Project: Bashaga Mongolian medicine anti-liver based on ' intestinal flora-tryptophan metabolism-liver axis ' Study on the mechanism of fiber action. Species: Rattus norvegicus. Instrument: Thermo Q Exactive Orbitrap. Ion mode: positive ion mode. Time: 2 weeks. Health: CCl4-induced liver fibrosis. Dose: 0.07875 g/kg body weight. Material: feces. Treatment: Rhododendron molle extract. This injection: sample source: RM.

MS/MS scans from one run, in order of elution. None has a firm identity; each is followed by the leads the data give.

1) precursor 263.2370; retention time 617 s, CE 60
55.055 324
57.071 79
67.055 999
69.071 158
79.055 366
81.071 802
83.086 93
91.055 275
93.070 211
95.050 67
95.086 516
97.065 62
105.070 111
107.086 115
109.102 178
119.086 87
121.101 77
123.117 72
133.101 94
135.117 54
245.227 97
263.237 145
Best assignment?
The ion is C18H31O+. Likely class: Fatty Acyls. (p = 1.00).
Peaks:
- 263.237 C18H31O+ (precursor)
- 245.227 C18H29+ (H2O lost)
- 135.117 C10H15+
- 133.101 C10H13+
- 123.117 C9H15+
- 121.101 C9H13+
- 119.086 C9H11+
- 109.102 C8H13+
- 107.086 C8H11+
- 105.070 C8H9+
- 97.065 C6H9O+
- 95.086 C7H11+
- 95.050 C6H7O+
- 93.070 C7H9+
- 91.055 C7H7+
- 83.086 C6H11+
- 81.071 C6H9+
- 79.055 C6H7+
- 69.071 C5H9+
- 67.055 C5H7+
- 57.071 C4H9+
- 55.055 C4H7+

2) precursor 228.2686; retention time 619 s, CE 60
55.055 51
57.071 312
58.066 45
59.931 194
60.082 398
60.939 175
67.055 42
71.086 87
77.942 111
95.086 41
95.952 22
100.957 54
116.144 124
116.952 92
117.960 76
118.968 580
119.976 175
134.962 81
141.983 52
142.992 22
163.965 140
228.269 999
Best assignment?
Ion formula probably C15H34N+.

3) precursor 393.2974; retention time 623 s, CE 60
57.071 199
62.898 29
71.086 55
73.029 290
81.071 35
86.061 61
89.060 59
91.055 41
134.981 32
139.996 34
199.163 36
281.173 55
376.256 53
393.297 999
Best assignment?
Likely Di(2-ethylhexyl) adipate, CCCCC(CC)COC(=O)CCCCC(=O)OCC(CC)CCCC (C22H42O4, [M+Na]+). Likely class: Fatty Acyls. This ion alone may not settle the call. (p = 0.83).
Peaks:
- 393.297 C22H42NaO4+ (precursor)
- 281.173 C14H26NaO4+
- 91.055 C7H7+
- 81.071 C6H9+
- 73.029 C3H5O2+
- 71.086 C5H11+
- 57.071 C4H9+
